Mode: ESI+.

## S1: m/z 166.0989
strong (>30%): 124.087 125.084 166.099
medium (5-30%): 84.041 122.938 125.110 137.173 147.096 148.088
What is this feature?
Neutral losses: H2O to 148.088, C2H2O to 124.087. Formula candidates: C8H12N3O+ (score 0.50, explains 59%). RT = 811 s

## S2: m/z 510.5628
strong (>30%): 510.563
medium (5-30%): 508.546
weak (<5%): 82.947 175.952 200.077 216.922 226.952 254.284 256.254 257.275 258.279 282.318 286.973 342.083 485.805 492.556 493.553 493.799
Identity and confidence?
Formula candidates: C34H72NO+ (score 0.15, explains 25%). RT = 811 s

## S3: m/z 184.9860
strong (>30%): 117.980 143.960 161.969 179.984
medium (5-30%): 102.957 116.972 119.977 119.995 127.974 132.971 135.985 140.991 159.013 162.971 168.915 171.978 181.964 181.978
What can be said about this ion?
Likely inorganic or metal-containing ion. RT = 812 s

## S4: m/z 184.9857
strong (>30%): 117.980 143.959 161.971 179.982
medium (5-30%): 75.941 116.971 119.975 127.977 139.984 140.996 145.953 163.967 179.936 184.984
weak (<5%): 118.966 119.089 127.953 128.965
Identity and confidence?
Likely inorganic or metal-containing ion. RT = 812 s

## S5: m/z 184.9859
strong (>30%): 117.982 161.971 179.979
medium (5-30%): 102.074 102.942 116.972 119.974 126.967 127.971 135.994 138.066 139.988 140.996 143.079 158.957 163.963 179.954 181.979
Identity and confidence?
Likely inorganic or metal-containing ion. RT = 814 s

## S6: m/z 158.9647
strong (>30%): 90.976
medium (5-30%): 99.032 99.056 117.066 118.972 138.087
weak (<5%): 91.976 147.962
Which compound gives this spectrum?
Reads as salt cluster ion (C2H2O4Na3+). This scan alone may not settle the call. RT = 814 s

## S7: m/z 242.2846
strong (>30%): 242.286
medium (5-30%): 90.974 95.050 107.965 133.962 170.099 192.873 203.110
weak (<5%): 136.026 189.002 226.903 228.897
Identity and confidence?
Best ion formula, uncertain: C16H36N+. RT = 814 s

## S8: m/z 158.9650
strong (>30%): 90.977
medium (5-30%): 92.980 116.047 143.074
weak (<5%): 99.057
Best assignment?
Reads as salt cluster ion (C2H2O4Na3+). This scan alone may not settle the call. RT = 815 s

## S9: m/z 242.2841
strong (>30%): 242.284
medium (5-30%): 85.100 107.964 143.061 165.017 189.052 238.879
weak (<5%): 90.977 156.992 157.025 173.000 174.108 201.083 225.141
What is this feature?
Ion formula C16H36N+; adduct and structure open. RT = 817 s

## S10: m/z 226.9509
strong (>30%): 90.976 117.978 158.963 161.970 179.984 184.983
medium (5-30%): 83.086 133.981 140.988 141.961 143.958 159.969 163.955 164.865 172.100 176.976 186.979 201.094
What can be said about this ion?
Likely inorganic or metal-containing ion. RT = 817 s

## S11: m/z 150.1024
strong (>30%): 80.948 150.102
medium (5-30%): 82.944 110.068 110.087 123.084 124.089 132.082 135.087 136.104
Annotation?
Ion formula C8H12N3+; adduct and structure open. This scan alone may not settle the call. RT = 820 s

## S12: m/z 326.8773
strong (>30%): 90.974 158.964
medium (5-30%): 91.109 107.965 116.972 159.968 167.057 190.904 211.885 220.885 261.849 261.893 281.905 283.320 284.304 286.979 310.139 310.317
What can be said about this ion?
Likely inorganic or metal-containing ion. This scan alone may not settle the call. RT = 821 s

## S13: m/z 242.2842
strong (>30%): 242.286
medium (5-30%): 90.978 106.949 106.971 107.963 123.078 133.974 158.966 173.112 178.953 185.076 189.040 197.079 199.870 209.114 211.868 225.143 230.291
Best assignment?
Best ion formula, uncertain: C16H36N+. RT = 822 s

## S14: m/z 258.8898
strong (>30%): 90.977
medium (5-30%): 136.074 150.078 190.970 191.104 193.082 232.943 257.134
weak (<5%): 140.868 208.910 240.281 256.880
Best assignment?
Likely inorganic or metal-containing ion. This scan alone may not settle the call. RT = 822 s

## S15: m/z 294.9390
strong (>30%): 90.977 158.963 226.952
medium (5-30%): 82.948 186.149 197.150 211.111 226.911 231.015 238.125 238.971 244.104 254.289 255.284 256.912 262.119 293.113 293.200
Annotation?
Likely inorganic or metal-containing ion. RT = 824 s

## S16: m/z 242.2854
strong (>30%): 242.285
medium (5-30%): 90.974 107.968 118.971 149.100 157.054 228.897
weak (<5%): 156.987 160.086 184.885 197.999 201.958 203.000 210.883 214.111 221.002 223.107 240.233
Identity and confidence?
Best ion formula, uncertain: C16H36N+. This scan alone may not settle the call. RT = 824 s

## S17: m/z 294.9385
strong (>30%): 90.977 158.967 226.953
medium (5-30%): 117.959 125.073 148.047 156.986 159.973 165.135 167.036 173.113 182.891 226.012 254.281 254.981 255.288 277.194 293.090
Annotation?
Reads as salt cluster ion (C4H4O8Na5+). This scan alone may not settle the call. RT = 827 s

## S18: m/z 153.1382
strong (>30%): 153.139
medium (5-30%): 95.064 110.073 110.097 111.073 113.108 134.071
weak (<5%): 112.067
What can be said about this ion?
Best ion formula, uncertain: C9H17N2+. This scan alone may not settle the call. RT = 827 s

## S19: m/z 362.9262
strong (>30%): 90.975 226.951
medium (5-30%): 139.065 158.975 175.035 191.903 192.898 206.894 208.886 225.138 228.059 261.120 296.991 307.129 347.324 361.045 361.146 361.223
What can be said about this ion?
Likely inorganic or metal-containing ion. This scan alone may not settle the call. RT = 827 s

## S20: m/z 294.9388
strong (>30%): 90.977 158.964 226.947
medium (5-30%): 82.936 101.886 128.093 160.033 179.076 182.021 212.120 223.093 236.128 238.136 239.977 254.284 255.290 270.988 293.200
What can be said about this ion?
Reads as salt cluster ion (C4H4O8Na5+). This scan alone may not settle the call. RT = 828 s

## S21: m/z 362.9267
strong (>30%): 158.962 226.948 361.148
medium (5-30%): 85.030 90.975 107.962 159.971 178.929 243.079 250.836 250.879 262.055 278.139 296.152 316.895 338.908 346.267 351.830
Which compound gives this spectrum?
Likely inorganic or metal-containing ion. This scan alone may not settle the call. RT = 828 s

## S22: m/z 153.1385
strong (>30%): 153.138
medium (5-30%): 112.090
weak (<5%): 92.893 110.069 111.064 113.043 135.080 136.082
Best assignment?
Ion formula C9H17N2+; adduct and structure open. This scan alone may not settle the call. RT = 829 s

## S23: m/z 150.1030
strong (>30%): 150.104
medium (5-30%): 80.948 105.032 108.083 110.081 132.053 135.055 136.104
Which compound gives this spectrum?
Best ion formula, uncertain: C8H12N3+. This scan alone may not settle the call. RT = 830 s

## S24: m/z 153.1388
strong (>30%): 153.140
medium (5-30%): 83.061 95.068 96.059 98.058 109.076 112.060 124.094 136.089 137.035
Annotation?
Best ion formula, uncertain: C9H17N2+. RT = 831 s

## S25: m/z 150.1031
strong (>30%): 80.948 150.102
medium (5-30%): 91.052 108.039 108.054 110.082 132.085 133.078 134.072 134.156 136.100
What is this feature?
Best ion formula, uncertain: C8H12N3+. This scan alone may not settle the call. RT = 833 s

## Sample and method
Species: Citrus sinensis
Mass spectrometer: maXis 4G
Preparation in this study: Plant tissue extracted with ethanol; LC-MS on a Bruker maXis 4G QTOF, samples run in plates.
Material: Leaf
Health: Sick
Genotype: rootstock: 897 (Cleo x Flying Dragon Trifoliate)
Hlb disease rating: 4
Strain: Ruby Red
Project: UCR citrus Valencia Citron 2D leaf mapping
